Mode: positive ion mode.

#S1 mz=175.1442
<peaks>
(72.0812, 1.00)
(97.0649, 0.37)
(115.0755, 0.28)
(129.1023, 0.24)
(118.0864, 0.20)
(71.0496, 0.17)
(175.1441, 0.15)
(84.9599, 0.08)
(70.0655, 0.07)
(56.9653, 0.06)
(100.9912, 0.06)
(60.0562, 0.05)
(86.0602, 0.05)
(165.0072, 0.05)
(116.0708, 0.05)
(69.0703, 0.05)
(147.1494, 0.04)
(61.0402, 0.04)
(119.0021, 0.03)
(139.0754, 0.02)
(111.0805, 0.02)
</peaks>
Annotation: Ion C8H19N2O2+, likely [M+H]+ of C8H18N2O2; structure open. RT = 0.4 min.
Peak assignments: 69.0703 = C5H9+ (C3H10N2O2 lost); 70.0655 = C4H8N+ (C4H11NO2 lost); 71.0496 = C4H7O+ (C4H12N2O lost); 72.0812 = C4H10N+ (C4H9NO2 lost); 86.0602 = C4H8NO+ (C4H11NO lost); 97.0649 = C6H9O+ (C2H10N2O lost); 115.0755 = C6H11O2+ (C2H8N2 lost); 116.0708 = C5H10NO2+ (C3H9N lost); 118.0864 = C5H12NO2+ (C3H7N lost); 129.1023 = C6H13N2O+ (C2H6O lost); 175.1441 = C8H19N2O2+ precursor
Possible structures for C8H18N2O2 [M+H]+ (probability): CC(O)CC(=O)NCCCCN (in silico) 0.13; not listed 0.87

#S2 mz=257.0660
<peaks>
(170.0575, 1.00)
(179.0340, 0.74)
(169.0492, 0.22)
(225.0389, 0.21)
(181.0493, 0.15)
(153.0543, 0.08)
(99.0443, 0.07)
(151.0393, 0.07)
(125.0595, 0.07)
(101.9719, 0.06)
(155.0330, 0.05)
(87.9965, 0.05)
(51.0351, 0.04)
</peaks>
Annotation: Ion C11H13O7+, likely [M+H]+ of C11H12O7; structure open. RT = 0.4 min.
Peak assignments: 99.0443 = C5H7O2+ (C6H6O5 lost); 125.0595 = C7H9O2+ (C4H4O5 lost); 151.0393 = C8H7O3+ (C3H6O4 lost); 153.0543 = C8H9O3+ (C3H4O4 lost); 169.0492 = C8H9O4+ (C3H4O3 lost); 170.0575 = C8H10O4+•; 179.0340 = C9H7O4+ (C2H6O3 lost); 181.0493 = C9H9O4+ (C2H4O3 lost); 225.0389 = C10H9O6+ (CH4O lost)

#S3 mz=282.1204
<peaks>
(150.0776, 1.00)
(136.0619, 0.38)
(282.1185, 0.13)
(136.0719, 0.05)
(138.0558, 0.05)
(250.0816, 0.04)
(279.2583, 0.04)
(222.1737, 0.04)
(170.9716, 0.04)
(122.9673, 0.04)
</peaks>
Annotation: Ion formula probably C11H16N5O4+. RT = 0.5 min.
Peak assignments: 136.0619 = C5H6N5+ (C6H10O4 lost); 136.0719 = C3H10N3O3+ (C8H6N2O lost); 138.0558 = C7H8NO2+ (C4H8N4O2 lost); 150.0776 = C6H8N5+ (C5H8O4 lost); 282.1185 = C11H16N5O4+ precursor

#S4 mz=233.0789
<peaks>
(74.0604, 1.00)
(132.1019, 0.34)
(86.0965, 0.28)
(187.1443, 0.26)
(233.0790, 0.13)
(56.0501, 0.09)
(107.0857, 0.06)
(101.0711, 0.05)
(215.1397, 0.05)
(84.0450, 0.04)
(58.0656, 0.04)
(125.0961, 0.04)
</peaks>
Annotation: By mass alone: 107.0857 C8H11+, 86.0965 C5H12N+, 74.0604 C3H8NO+. Formula: undetermined. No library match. RT = 0.5 min

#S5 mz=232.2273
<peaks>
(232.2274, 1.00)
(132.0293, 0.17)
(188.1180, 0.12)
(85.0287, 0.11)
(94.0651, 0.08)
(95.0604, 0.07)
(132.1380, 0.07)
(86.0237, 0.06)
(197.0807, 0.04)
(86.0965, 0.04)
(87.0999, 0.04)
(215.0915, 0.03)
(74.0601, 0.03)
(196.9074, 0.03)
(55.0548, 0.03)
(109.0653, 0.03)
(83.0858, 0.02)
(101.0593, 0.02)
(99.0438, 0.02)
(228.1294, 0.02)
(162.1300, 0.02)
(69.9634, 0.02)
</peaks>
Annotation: By mass alone: 132.1380 C7H18NO+, 86.0965 C5H12N+, 74.0601 C3H8NO+. Formula: undetermined. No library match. RT = 0.6 min

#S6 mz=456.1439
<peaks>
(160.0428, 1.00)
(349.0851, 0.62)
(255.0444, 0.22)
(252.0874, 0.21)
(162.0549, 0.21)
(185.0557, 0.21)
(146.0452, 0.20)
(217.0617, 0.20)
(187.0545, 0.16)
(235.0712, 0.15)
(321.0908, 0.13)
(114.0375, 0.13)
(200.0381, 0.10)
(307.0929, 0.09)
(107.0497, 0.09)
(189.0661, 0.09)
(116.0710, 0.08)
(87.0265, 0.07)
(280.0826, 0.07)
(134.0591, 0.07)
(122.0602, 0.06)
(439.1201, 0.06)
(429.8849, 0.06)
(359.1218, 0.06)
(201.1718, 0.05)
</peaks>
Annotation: Ion formula probably C19H26N3O8S+. RT = 2.4 min.
Peak assignments: 87.0265 = C4H7S+; 107.0497 = C7H7O+; 114.0375 = C5H8NS+; 116.0710 = C5H10NO2+; 122.0602 = C7H8NO+; 146.0452 = C5H8NO4+; 160.0428 = C6H10NO2S+; 162.0549 = C9H8NO2+; 185.0557 = C7H9N2O4+; 189.0661 = C10H9N2O2+; 200.0381 = C8H10NO3S+; 217.0617 = C11H9N2O3+; 235.0712 = C11H11N2O4+; 252.0874 = C12H14NO5+; 255.0444 = C10H11N2O4S+; 280.0826 = C13H14NO6+ (C6H12N2O2S lost); 307.0929 = C14H15N2O6+ (C5H11NO2S lost); 321.0908 = C15H17N2O4S+ (C4H9NO4 lost); 349.0851 = C16H17N2O5S+ (C3H9NO3 lost)

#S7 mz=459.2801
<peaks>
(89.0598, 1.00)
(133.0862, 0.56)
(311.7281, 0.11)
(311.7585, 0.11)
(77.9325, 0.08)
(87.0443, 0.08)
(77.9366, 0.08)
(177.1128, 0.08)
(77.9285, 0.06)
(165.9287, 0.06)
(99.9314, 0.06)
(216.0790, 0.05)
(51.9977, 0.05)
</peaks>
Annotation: [M+H]+ of C20H42O11, probably decaethylene glycol, OCCOCCOCCOCCOCCOCCOCCOCCOCCOCCO. Class: Organooxygen compounds. RT = 2.5 min.
Peak assignments: 87.0443 = C4H7O2+; 89.0598 = C4H9O2+; 133.0862 = C6H13O3+; 177.1128 = C8H17O4+
Possible structures for C20H42O11 [M+H]+ (probability): decaethylene glycol, OCCOCCOCCOCCOCCOCCOCCOCCOCCOCCO 0.88; not listed 0.12

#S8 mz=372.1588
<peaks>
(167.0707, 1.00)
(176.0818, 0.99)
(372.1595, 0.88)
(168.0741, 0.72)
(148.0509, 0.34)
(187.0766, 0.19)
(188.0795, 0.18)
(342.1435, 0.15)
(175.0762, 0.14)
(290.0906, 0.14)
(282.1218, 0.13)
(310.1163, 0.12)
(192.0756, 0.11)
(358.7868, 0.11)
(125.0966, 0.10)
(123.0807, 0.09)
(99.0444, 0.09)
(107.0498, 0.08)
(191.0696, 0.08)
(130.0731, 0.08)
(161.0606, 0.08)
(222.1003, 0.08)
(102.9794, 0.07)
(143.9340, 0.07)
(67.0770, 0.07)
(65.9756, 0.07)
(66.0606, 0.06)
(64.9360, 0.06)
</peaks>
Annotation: Composition C19H23ClN5O+; not identified further. RT = 3.2 min

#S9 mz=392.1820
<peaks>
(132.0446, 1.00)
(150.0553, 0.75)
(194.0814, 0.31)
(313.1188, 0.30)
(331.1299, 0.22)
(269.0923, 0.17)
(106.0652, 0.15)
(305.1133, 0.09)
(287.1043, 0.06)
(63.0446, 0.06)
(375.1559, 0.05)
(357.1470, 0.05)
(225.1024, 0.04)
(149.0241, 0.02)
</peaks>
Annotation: Ion C19H26N3O6+, likely [M+H]+ of C19H25N3O6; structure open. RT = 3.5 min.
Peak assignments: 63.0446 = C2H7O2+; 106.0652 = C7H8N+; 132.0446 = C8H6NO+; 150.0553 = C8H8NO2+; 194.0814 = C10H12NO3+ (C9H14N2O3 lost); 305.1133 = C15H17N2O5+ (C4H9NO lost); 313.1188 = C17H17N2O4+ (C2H9NO2 lost); 331.1299 = C17H19N2O5+ (C2H7NO lost); 375.1559 = C19H23N2O6+ (NH3 lost)

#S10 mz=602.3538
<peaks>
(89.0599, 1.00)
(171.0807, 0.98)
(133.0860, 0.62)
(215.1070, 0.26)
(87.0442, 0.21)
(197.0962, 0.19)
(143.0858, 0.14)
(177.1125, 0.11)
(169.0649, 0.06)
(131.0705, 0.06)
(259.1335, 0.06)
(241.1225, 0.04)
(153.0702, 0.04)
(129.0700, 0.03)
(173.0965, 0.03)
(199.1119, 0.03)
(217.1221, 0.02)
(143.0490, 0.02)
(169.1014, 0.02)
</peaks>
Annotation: [M+NH4]+ of C30H48O11; a weak lead is OCCOCCOCCOCCOCCOCCOCCOCCOCCOCCOc1cccc2ccccc12 or something close to it. RT = 4.1 min.
Peak assignments: 87.0442 = C4H7O2+; 89.0599 = C4H9O2+; 131.0705 = C6H11O3+; 133.0860 = C6H13O3+; 143.0858 = C11H11+; 169.0649 = C12H9O+; 171.0807 = C12H11O+; 177.1125 = C8H17O4+; 197.0962 = C14H13O+; 215.1070 = C14H15O2+; 241.1225 = C16H17O2+; 259.1335 = C16H19O3+
Possible structures for C30H48O11 [M+NH4]+ (probability): OCCOCCOCCOCCOCCOCCOCCOCCOCCOCCOc1cccc2ccccc12 0.20; OCCOCCOCCOCCOCCOCCOCCOCCOCCOCCOc1ccc2ccccc2c1 0.12; not listed 0.68

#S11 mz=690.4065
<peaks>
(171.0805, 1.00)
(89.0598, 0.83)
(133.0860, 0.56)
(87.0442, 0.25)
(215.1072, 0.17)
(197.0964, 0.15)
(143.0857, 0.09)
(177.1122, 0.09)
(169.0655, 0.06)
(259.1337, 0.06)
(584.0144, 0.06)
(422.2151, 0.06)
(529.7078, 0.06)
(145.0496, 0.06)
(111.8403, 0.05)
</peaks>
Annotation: Ion formula probably C34H60NO13+. RT = 4.2 min.
Peak assignments: 87.0442 = C4H7O2+; 89.0598 = C4H9O2+; 133.0860 = C6H13O3+; 143.0857 = C11H11+; 145.0496 = C6H9O4+; 169.0655 = C12H9O+; 171.0805 = C12H11O+; 177.1122 = C8H17O4+; 197.0964 = C14H13O+; 215.1072 = C14H15O2+; 259.1337 = C16H19O3+

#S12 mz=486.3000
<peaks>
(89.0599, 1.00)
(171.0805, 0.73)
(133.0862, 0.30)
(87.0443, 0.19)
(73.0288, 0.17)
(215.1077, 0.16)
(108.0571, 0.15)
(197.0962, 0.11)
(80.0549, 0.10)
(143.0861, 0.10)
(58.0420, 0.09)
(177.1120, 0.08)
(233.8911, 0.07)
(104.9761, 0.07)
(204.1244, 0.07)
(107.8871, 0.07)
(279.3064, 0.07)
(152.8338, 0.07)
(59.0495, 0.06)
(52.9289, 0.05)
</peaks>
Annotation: By mass alone: 143.0861 C11H11+, 133.0862 C6H13O3+, 89.0599 C4H9O2+, 87.0443 C4H7O2+, 73.0288 C3H5O2+, 59.0495 C3H7O+. Candidate ion formulas, none certain: C24H44N3O5S+ 0.23. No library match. RT = 4.2 min

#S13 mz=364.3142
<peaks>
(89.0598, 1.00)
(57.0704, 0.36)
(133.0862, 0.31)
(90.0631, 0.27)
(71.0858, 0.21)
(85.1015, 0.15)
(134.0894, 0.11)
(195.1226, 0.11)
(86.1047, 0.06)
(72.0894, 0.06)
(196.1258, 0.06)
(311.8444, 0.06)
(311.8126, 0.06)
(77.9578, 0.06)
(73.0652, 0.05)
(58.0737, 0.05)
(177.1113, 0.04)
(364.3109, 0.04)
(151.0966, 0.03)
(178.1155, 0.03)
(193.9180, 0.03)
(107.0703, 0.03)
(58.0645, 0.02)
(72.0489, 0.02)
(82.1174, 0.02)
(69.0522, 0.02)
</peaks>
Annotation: [M+H]+ of C20H42O5; a weak lead is 3,6,9,12-Tetraoxatetracosan-1-ol, CCCCCCCCCCCCOCCOCCOCCOCCO or something close to it. The selected precursor is its M+1 isotope peak. RT = 5.2 min

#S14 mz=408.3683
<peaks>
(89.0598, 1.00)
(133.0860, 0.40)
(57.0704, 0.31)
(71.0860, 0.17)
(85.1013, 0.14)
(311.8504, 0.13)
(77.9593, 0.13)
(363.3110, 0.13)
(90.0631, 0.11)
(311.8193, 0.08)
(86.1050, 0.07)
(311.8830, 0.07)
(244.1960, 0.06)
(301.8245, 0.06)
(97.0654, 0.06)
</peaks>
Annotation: [M+NH4]+ of C22H46O5; a weak lead is 2-[2-[2-(2-tetradecoxyethoxy)ethoxy]ethoxy]ethanol, CCCCCCCCCCCCCCOCCOCCOCCOCCO or something close to it. RT = 5.2 min.
Peak assignments: 57.0704 = C4H9+; 71.0860 = C5H11+; 85.1013 = C6H13+; 97.0654 = C6H9O+; 363.3110 = C20H43O5+ (C2H7N lost)
Possible structures for C22H46O5 [M+NH4]+ (probability): 2-[2-[2-(2-tetradecoxyethoxy)ethoxy]ethoxy]ethanol, CCCCCCCCCCCCCCOCCOCCOCCOCCO 0.55; not listed 0.45

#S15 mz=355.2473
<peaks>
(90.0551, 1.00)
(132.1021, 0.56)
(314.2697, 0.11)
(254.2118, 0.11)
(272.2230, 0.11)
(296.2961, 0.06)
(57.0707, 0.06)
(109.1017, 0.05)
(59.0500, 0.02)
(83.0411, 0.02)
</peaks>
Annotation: By mass alone: 132.1021 C6H14NO2+, 90.0551 C3H8NO2+. Formula: undetermined. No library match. RT = 6.2 min

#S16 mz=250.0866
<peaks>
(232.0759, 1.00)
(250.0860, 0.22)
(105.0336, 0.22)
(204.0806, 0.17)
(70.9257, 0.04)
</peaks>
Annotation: [M+H]+ of C16H11NO2; best candidate, uncertain: 2-Cyano-3,3-diphenylacrylic acid, N#CC(C(=O)O)=C(c1ccccc1)c1ccccc1. RT = 6.5 min.
Peak assignments: 105.0336 = C7H5O+ (C9H7NO lost); 204.0806 = C15H10N+ (CH2O2 lost); 232.0759 = C16H10NO+ (H2O lost); 250.0860 = C16H12NO2+ precursor
Possible structures for C16H11NO2 [M+H]+ (probability): 2-Cyano-3,3-diphenylacrylic acid, N#CC(C(=O)O)=C(c1ccccc1)c1ccccc1 0.68; not listed 0.32

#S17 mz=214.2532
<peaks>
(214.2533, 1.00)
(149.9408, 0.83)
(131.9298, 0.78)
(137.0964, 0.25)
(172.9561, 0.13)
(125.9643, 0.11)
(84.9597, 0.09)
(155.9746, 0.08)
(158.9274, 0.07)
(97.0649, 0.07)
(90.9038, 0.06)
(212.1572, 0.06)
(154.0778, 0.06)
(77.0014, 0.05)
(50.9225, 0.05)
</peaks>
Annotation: Ion formula probably C14H32N+. Some main peaks are unassigned, so the spectrum may be mixed. RT = 10.3 min

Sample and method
Organism: Homo sapiens
Instrument: Q Exactive
Material: skin swab
Study: Pharm vs Control Skin study
Tags: Skin, Metabolomics, Drugs
